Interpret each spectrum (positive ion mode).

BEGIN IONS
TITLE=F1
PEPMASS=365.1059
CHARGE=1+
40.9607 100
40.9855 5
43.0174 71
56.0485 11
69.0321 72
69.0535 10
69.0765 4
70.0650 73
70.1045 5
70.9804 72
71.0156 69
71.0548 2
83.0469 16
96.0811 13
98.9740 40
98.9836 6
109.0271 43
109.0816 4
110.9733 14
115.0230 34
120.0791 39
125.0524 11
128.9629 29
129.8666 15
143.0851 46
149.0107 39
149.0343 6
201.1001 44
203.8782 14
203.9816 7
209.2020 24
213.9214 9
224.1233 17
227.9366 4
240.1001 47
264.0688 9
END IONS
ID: Low-mass fragments fit 143.0851 C11H11+, 96.0811 C6H10N+, 70.0650 C4H8N+, 56.0485 C3H6N+, 43.0174 C2H3O+. Commonly read as 70.0650 (proline immonium), though other structures fit. RT = 39 s

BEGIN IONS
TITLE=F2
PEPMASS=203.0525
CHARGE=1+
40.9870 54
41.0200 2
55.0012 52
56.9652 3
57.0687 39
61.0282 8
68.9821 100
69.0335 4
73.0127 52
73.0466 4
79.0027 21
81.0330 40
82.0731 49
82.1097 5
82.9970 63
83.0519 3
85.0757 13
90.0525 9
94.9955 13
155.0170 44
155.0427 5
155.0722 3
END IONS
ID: Tentative composition C6H12NaO6+. May be an in-source fragment. Much of the strong signal is not assigned to this ion. RT = 37 s

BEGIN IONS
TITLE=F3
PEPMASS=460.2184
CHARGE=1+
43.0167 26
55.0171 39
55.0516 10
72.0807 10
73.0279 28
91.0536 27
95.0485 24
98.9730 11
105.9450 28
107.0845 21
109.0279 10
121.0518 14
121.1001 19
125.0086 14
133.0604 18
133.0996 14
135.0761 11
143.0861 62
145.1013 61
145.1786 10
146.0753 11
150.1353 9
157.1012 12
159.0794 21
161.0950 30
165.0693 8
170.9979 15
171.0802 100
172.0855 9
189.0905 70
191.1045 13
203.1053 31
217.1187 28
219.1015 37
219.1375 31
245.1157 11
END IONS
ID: Tentative composition C21H34NO10+. (p = 0.59). RT = 45 s.
Peak assignments: 245.1157 C15H17O3+; 219.1375 C14H19O2+; 219.1015 C13H15O3+; 203.1053 C13H15O2+; 189.0905 C12H13O2+; 171.0802 C12H11O+; 165.0693 C13H9+; 161.0950 C11H13O+; 159.0794 C11H11O+; 157.1012 C12H13+; 145.1013 C11H13+; 143.0861 C11H11+; 125.0086 C2H5O6+; 121.1001 C9H13+; 109.0279 C6H5O2+; 107.0845 C8H11+; 95.0485 C6H7O+; 91.0536 C7H7+; 73.0279 C3H5O2+; 55.0171 C3H3O+; 43.0167 C2H3O+

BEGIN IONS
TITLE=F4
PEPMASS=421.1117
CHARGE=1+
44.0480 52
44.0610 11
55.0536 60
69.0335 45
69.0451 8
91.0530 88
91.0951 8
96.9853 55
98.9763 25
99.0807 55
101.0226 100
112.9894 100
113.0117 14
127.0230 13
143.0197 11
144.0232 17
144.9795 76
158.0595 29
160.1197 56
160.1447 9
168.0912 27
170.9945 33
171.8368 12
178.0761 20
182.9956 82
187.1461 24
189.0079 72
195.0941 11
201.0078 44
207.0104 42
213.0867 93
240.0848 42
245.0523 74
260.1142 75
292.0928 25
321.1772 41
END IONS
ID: Low-mass fragments fit 160.1447 C7H18N3O+, 101.0226 C4H5O3+, 99.0807 C6H11O+, 69.0451 C3H5N2+, 55.0536 C4H7+. RT = 39 s

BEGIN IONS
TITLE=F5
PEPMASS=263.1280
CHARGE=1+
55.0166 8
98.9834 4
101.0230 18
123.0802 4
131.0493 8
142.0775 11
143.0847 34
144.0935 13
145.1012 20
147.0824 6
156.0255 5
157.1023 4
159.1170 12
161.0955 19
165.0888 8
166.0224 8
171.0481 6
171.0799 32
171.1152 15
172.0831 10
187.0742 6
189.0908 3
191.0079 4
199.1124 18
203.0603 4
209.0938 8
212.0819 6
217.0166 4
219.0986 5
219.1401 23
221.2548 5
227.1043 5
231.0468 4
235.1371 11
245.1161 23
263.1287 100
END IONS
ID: C15H19O4+; most likely C15H18O4 as [M+H]+. No structure assigned. (p = 0.87). RT = 45 s.
Peak assignments: 263.1287 C15H19O4+ (precursor); 245.1161 C15H17O3+ loss of H2O; 212.0819 C14H12O2+•; 199.1124 C14H15O+ loss of CH2O2 + H2O; 189.0908 C12H13O2+ loss of C3H6O2; 187.0742 C12H11O2+ loss of C3H8O2; 171.1152 C13H15+ loss of C2H4O4; 171.0799 C12H11O+ loss of C3H8O3; 161.0955 C11H13O+; 159.1170 C12H15+; 145.1012 C11H13+; 144.0935 C11H12+•; 143.0847 C11H11+; 142.0775 C11H10+•; 131.0493 C9H7O+; 123.0802 C8H11O+; 101.0230 C4H5O3+; 55.0166 C3H3O+

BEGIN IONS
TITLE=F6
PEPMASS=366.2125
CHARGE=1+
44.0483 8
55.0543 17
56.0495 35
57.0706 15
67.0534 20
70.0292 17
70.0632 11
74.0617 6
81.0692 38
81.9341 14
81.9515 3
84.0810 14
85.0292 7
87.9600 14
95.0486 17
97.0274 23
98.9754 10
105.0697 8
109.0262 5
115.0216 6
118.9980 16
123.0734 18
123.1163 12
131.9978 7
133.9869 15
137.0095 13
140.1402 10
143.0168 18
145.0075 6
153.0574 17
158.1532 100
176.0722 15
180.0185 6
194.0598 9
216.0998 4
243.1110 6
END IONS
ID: C16H32NO8+; most likely C16H31NO8 as [M+H]+. No structure assigned. A better scan would help confirm this. (p = 0.75). RT = 38 s.
Peak assignments: 158.1532 C9H20NO+; 153.0574 C11H7N+•; 123.1163 C9H15+; 118.9980 C3H3O5+; 105.0697 C8H9+; 97.0274 C5H5O2+; 95.0486 C6H7O+; 85.0292 C4H5O2+; 84.0810 C5H10N+; 81.0692 C6H9+; 70.0292 C3H4NO+; 67.0534 C5H7+; 57.0706 C4H9+; 56.0495 C3H6N+; 55.0543 C4H7+; 44.0483 C2H6N+

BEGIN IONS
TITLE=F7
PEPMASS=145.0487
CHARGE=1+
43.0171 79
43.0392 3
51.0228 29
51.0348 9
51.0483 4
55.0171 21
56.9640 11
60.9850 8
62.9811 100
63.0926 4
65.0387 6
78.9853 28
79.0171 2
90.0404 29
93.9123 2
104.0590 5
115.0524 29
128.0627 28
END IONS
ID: Tentative composition C6H9O4+. A better scan would help confirm this. Much of the strong signal is not assigned to this ion. RT = 47 s

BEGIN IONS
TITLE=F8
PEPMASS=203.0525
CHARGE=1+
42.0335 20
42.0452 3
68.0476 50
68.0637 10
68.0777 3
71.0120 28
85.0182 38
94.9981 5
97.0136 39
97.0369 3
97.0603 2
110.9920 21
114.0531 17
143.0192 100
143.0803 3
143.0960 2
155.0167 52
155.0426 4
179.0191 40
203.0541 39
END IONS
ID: Tentative composition C6H12NaO6+. May be an in-source fragment. Much of the strong signal is not assigned to this ion. RT = 31 s

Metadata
Species: Thapsia garganica
Preparation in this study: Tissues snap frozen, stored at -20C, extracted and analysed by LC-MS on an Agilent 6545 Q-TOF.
Title: Thapsia Chemical Defense
Accession: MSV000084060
